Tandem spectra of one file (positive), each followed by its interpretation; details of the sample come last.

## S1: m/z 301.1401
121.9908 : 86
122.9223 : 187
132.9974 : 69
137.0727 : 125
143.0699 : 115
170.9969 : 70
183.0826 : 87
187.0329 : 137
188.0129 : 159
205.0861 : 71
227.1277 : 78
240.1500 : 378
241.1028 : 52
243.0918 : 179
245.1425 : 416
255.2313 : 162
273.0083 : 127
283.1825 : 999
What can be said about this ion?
Ion formula probably C16H22NaO4+. A better scan would help confirm this. RT = 32.7 min

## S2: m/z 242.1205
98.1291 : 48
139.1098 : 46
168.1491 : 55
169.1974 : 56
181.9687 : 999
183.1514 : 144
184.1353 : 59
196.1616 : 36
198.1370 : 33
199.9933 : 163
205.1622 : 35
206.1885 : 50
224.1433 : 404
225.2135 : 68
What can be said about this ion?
Ion formula probably C12H20NO2S+. A better scan would help confirm this. Some main peaks are unassigned, so the spectrum may be mixed. RT = 32.8 min

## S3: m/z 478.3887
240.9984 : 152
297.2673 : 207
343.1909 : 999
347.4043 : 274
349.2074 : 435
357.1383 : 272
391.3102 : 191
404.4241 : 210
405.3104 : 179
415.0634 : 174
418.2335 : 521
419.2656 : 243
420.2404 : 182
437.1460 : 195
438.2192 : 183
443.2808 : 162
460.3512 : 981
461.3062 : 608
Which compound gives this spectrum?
Ion formula probably C29H52NO4+. A better scan would help confirm this. Some main peaks are unassigned, so the spectrum may be mixed. RT = 32.8 min

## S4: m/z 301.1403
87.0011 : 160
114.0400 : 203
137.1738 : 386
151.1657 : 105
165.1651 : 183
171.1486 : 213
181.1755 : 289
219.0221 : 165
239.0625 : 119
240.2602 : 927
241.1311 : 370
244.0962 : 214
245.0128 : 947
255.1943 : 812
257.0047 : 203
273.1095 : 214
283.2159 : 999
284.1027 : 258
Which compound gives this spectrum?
Ion formula probably C16H22NaO4+. A better scan would help confirm this. Some main peaks are unassigned, so the spectrum may be mixed. RT = 32.9 min

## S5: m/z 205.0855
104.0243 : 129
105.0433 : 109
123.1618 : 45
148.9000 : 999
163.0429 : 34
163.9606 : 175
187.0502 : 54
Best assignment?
Ion formula probably C12H13O3+. A better scan would help confirm this. Some main peaks are unassigned, so the spectrum may be mixed. RT = 32.9 min

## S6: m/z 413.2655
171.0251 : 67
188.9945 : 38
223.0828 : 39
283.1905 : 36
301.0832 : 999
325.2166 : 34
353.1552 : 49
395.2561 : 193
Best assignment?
Ion formula C24H38NaO4+; adduct and structure open. This ion alone may not settle the call. Some main peaks are unassigned, so the spectrum may be mixed. RT = 32.9 min

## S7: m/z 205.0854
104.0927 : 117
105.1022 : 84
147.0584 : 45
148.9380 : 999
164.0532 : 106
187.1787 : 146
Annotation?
Ion formula C12H13O3+; adduct and structure open. A better scan would help confirm this. Some main peaks are unassigned, so the spectrum may be mixed. RT = 33.1 min

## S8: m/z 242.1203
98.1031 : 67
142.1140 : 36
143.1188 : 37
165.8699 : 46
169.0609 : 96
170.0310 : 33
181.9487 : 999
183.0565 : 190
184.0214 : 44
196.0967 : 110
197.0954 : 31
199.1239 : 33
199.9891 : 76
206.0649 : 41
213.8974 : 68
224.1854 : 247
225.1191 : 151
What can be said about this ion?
Ion formula probably C12H20NO2S+. A better scan would help confirm this. Some main peaks are unassigned, so the spectrum may be mixed. RT = 33.2 min

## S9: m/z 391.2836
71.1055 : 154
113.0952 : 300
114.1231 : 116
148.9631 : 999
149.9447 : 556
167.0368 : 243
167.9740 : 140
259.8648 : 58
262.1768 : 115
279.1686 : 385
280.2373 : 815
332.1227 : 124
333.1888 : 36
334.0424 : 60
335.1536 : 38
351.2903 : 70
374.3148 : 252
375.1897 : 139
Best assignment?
Ion formula probably C24H39O4+. Some main peaks are unassigned, so the spectrum may be mixed. RT = 33.3 min

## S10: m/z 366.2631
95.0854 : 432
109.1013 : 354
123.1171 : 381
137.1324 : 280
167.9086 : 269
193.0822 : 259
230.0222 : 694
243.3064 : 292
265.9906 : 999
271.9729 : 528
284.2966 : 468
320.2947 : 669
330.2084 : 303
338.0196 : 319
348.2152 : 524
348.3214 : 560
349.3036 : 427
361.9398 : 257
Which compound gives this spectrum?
Ion formula probably C21H36NO4+. A better scan would help confirm this. RT = 33.3 min

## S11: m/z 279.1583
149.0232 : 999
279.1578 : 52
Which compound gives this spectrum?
C16H23O4+; most likely C16H22O4 as [M+H]+. No structure assigned. Class: Benzene and substituted derivatives. (p = 0.84). RT = 33.3 min.
Peak assignments: 279.1578 precursor | 149.0232 C8H5O3+ (C8H18O lost)
Possible structures for C16H22O4 [M+H]+ (probability): Octyl hydrogen phthalate, CCCCCCCCOC(=O)c1ccccc1C(=O)O 0.25 | Diisobutyl phthalate, CC(C)COC(=O)c1ccccc1C(=O)OCC(C)C 0.06 | Dibutyl phthalate, CCCCOC(=O)c1ccccc1C(=O)OCCCC 0.06 | other 0.63

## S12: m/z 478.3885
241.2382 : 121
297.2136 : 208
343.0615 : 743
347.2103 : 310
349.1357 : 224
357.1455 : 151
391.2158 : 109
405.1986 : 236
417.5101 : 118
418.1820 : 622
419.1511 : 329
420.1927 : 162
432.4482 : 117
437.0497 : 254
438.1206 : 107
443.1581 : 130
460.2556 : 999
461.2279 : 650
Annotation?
Ion formula probably C29H52NO4+. Some main peaks are unassigned, so the spectrum may be mixed. RT = 33.5 min

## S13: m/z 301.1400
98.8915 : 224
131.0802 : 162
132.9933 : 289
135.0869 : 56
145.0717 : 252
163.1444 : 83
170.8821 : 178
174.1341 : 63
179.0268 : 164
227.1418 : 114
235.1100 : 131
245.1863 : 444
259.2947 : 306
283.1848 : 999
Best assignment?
Ion formula probably C16H22NaO4+. A better scan would help confirm this. RT = 33.8 min

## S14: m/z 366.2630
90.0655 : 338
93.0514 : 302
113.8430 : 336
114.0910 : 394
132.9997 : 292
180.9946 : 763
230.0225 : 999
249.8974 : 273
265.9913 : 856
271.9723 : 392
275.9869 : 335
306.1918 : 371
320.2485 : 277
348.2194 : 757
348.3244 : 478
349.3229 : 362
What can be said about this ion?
Ion formula probably C21H36NO4+. A better scan would help confirm this. RT = 33.9 min

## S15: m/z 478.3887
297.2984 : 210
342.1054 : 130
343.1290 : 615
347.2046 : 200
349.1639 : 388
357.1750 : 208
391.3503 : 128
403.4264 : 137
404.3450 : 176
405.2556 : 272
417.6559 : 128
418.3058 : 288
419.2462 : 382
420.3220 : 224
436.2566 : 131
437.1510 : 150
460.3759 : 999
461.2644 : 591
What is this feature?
Ion formula probably C29H52NO4+. Some main peaks are unassigned, so the spectrum may be mixed. RT = 33.9 min

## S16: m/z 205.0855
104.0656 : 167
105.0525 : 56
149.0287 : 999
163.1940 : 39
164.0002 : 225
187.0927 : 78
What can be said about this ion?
Ion formula probably C12H13O3+. Some main peaks are unassigned, so the spectrum may be mixed. RT = 34.0 min

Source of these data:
MS platform: LTQ Velos ETD
Run type: blank
Method: LC-MS/MS lipidomics positive mode
Project: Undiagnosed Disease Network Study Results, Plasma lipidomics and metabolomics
